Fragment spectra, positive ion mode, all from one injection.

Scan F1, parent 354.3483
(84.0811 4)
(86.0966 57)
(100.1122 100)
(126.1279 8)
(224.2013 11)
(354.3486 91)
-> Candidate ion formulas, none certain: C21H44N3O+, score 0.69. Top candidate: [M+H]+ of C21H43N3O. Assuming C21H44N3O+: main product ions: 224.2013 C14H26NO+, 126.1279 C8H16N+, 100.1122 C6H14N+, 86.0966 C5H12N+, 84.0811 C5H10N+. tR 494 s.

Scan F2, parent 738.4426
(84.0810 32) = C5H10N+
(85.0286 10) = C4H5O2+
(91.0391 3) = C3H7O3+
(97.0285 5) = C5H5O2+
(107.0857 2) = C8H11+
(112.0758 61) = C6H10NO+
(124.1122 6) = C8H14N+
(127.0392 4) = C6H7O3+
(147.1171 3) = C11H15+
(161.1327 6) = C12H17+
(255.2110 3) = C19H27+
(738.4437 100) = precursor
-> The ion is C39H64NO12+. Likely class: Steroids and steroid derivatives. A better scan would help confirm this. tR 496 s.

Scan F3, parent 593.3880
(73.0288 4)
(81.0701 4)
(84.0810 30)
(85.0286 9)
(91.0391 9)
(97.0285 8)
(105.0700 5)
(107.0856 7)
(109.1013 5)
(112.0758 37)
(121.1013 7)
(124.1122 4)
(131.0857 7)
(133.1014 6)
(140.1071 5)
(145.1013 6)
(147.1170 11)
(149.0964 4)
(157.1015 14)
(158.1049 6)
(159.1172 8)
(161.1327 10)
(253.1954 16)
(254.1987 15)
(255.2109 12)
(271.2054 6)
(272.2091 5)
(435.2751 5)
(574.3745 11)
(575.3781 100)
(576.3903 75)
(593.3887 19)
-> The ion is C33H54NO8+. What was isolated is the M+1 isotope of that ion. tR 496 s.

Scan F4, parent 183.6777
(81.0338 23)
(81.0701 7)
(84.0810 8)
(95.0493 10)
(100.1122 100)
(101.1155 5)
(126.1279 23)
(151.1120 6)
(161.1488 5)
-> Unassigned. tR 496 s.

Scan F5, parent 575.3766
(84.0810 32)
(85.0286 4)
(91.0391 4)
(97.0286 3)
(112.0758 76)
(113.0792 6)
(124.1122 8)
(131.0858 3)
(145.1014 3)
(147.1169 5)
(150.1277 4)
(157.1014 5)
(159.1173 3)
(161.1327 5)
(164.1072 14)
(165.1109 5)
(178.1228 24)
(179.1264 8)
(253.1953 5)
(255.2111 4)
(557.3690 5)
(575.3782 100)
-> Small ions: 164.1072 C10H14NO+, 161.1327 C12H17+, 157.1014 C12H13+, 147.1169 C11H15+, 124.1122 C8H14N+, 112.0758 C6H10NO+, 85.0286 C4H5O2+, 84.0810 C5H10N+. tR 496 s.

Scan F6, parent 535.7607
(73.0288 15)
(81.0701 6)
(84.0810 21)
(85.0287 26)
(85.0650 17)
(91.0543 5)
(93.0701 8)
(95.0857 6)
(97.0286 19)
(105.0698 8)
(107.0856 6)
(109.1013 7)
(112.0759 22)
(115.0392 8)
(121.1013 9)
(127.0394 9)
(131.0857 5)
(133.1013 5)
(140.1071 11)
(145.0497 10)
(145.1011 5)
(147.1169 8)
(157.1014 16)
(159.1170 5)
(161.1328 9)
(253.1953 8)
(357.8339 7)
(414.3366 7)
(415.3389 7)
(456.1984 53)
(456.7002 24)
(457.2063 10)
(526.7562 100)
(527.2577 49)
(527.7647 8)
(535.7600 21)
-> Small ions: 161.1328 C12H17+, 157.1014 C12H13+, 147.1169 C11H15+, 145.1011 C11H13+, 140.1071 C8H14NO+, 133.1013 C10H13+, 127.0394 C6H7O3+, 121.1013 C9H13+, 115.0392 C5H7O3+, 112.0759 C6H10NO+, 109.1013 C8H13+, 107.0856 C8H11+, 105.0698 C8H9+, 97.0286 C5H5O2+, 95.0857 C7H11+, 93.0701 C7H9+, 85.0650 C5H9O+, 85.0287 C4H5O2+, 84.0810 C5H10N+, 81.0701 C6H9+, 73.0288 C3H5O2+. tR 497 s.

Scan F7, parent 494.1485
(91.0544 12) = C7H7+
(95.0492 4) = C6H7O+
(103.0544 6) = C8H7+
(105.0701 9) = C8H9+
(119.0493 19) = C8H7O+
(121.0651 4) = C8H9O+
(130.0414 6)
(131.0489 4) = C9H7O+
(133.0649 14) = C9H9O+
(137.0599 100) = C8H9O2+
(145.0284 4) = C9H5O2+
(147.0443 30) = C9H7O2+
(149.0601 10) = C9H9O2+
(150.0677 10)
(151.0755 8) = C9H11O2+
(161.0601 30) = C10H9O2+
(162.0678 51) = C10H10O2+•
(173.0597 7) = C11H9O2+
(177.0549 12) = C10H9O3+
(178.0585 5)
(179.0713 11) = C10H11O3+
(193.0499 7) = C10H9O4+
(201.0547 5) = C12H9O3+
(204.0420 6)
(207.0658 6) = C11H11O4+
(219.0654 30) = C12H11O4+
(231.0654 4) = C13H11O4+
(293.0808 5) = C18H13O4+
(307.0960 6) = C19H15O4+
(323.0911 24) = C19H15O5+
(325.1070 12) = C19H17O5+
(337.1068 6) = C20H17O5+
(343.1182 13) = C19H19O6+
(355.1181 10) = C20H19O6+
-> Tentative composition C23H28NO9S+. tR 497 s.

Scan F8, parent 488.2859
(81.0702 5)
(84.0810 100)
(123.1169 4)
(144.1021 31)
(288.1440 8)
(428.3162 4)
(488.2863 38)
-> Candidate ion formulas, none certain: C24H42NO9+, score 0.67. Assuming C24H42NO9+: fragments: 288.1440 C13H22NO6+, 123.1169 C9H15+, 81.0702 C6H9+. tR 498 s.

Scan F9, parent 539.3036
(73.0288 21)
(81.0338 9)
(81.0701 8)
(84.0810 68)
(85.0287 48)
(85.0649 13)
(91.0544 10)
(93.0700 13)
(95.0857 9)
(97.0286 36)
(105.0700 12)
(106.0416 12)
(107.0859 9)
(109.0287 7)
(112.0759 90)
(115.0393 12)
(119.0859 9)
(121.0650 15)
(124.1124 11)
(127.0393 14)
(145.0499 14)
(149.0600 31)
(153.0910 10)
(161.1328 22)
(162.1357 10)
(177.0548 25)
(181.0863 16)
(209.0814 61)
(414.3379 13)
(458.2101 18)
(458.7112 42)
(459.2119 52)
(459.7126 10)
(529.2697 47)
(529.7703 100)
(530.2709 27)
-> Small ions: 161.1328 C12H17+, 145.0499 C6H9O4+, 127.0393 C6H7O3+, 124.1124 C8H14N+, 121.0650 C8H9O+, 119.0859 C9H11+, 115.0393 C5H7O3+, 112.0759 C6H10NO+, 109.0287 C6H5O2+, 107.0859 C8H11+, 105.0700 C8H9+, 97.0286 C5H5O2+, 95.0857 C7H11+, 93.0700 C7H9+, 91.0544 C7H7+, 85.0649 C5H9O+, 85.0287 C4H5O2+, 84.0810 C5H10N+, 81.0701 C6H9+, 81.0338 C5H5O+, 73.0288 C3H5O2+. tR 498 s.

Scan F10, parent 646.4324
(84.0810 86) = C5H10N+
(126.0916 7) = C7H12NO+
(144.1022 100) = C7H14NO2+
(646.4328 53) = precursor
-> Tentative composition C37H60NO8+. Another ion of the same compound would help confirm this. tR 504 s.

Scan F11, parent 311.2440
(70.0655 3) = C4H8N+
(72.0812 17) = C4H10N+
(84.0810 3) = C5H10N+
(93.0700 2) = C7H9+
(97.0285 2) = C5H5O2+
(107.0857 3) = C8H11+
(114.1029 3) = C5H12N3+
(117.0335 3) = C8H5O+
(121.1014 3) = C9H13+
(128.1183 4) = C6H14N3+
(137.0599 3) = C8H9O2+
(139.1121 3) = C9H15O+
(142.1230 3) = C8H16NO+
(145.0286 13) = C9H5O2+
(149.0969 4) = C10H13O+
(150.0915 3) = C9H12NO+
(153.1025 15) = C8H13N2O+
(167.0706 3)
(177.0549 19)
(178.1231 6) = C11H16NO+
(182.1542 3) = C11H20NO+
(217.1704 3) = C14H21N2+ (C2H10N2O2 lost)
(219.1862 9) = C14H23N2+ (C2H8N2O2 lost)
(220.1701 13) = C14H22NO+ (C2H9N3O lost)
(237.1966 12) = C14H25N2O+ (C2H6N2O lost)
(238.1806 21) = C14H24NO2+ (C2H7N3 lost)
(251.1071 3)
(255.2070 4) = C14H27N2O2+ (C2H4N2 lost)
(262.1916 4) = C15H24N3O+ (CH7NO lost)
(263.1751 2)
(276.2072 4) = C16H26N3O+ (H2O + NH3 lost)
(279.1010 3)
(280.2021 5) = C15H26N3O2+ (CH5N lost)
(293.2336 30) = C16H29N4O+ (H2O lost)
(294.2179 9) = C16H28N3O2+ (NH3 lost)
(311.2440 100) = precursor
-> C16H31N4O2+; most likely C16H30N4O2 as [M+H]+. No structure assigned. A better scan would help confirm this. tR 505 s.

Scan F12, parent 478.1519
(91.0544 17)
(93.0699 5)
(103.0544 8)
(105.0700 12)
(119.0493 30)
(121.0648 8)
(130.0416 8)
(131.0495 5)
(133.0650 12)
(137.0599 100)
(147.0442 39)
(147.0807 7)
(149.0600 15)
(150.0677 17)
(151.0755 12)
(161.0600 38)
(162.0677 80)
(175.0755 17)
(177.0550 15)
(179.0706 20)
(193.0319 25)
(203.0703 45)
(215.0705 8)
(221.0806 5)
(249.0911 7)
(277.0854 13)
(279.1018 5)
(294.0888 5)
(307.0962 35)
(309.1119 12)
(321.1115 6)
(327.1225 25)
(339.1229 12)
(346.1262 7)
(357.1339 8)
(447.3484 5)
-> Probably not a sample metabolite as such: calcium adduct ion, CaC17H32N3O8S+. tR 506 s.

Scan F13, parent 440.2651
(84.0810 93) = C5H10N+
(91.0544 11) = C7H7+
(93.0700 100) = C7H9+
(95.0492 7) = C6H7O+
(144.1022 19) = C7H14NO2+
(306.1545 29) = C13H24NO7+
(440.2662 44) = precursor
-> Tentative composition C23H38NO7+. tR 508 s.

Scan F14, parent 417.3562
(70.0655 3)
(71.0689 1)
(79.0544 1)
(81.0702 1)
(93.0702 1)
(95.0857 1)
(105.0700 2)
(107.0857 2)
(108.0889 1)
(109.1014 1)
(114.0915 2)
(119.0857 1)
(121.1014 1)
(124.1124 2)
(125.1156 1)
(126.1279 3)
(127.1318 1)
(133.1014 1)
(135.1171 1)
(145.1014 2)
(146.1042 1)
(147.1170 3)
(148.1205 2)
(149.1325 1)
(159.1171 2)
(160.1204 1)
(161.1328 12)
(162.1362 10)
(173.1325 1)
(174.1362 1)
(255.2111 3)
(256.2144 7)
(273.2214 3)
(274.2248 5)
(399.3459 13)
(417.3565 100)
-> The ion is C27H46NO2+. What was isolated is the M+1 isotope of that ion. tR 512 s.

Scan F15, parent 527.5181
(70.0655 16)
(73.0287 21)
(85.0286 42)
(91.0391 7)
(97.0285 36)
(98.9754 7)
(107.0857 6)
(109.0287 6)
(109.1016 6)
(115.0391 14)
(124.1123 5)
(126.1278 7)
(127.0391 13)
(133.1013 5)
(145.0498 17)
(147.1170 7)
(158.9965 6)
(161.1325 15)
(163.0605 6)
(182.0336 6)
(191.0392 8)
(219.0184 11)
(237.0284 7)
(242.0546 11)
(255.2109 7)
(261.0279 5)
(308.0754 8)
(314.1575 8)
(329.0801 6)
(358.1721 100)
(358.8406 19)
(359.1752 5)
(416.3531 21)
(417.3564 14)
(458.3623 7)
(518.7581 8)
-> Small ions: 161.1325 C12H17+, 147.1170 C11H15+, 133.1013 C10H13+, 127.0391 C6H7O3+, 126.1278 C8H16N+, 124.1123 C8H14N+, 115.0391 C5H7O3+, 109.1016 C8H13+, 109.0287 C6H5O2+, 107.0857 C8H11+, 97.0285 C5H5O2+, 91.0391 C3H7O3+, 85.0286 C4H5O2+, 73.0287 C3H5O2+, 70.0655 C4H8N+. tR 515 s.

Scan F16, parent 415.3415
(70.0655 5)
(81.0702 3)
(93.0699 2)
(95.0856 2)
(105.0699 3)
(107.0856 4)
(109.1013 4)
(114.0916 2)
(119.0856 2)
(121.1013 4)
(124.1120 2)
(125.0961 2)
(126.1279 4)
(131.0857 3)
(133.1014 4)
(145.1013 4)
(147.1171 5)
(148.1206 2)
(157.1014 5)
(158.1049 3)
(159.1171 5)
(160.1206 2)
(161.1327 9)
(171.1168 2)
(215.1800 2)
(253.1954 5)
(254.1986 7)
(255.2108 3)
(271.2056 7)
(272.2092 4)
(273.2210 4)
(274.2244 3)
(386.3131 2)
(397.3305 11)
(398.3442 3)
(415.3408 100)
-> Tentative composition C27H44NO2+. What was isolated is the M+1 isotope of that ion. tR 516 s.

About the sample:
Source: Solanum lycopersicum
Mass spectrometer: Q Exactive
Preparation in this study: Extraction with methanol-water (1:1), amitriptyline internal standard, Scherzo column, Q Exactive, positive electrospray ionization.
Sample: method: Scherzo column, positive ESI, Q Exactive; extract: methanol-water (1:1); material: Roots
Project: Tomato Endophyte Positive Mode
Tags: Tomato, Endophyte
Accession: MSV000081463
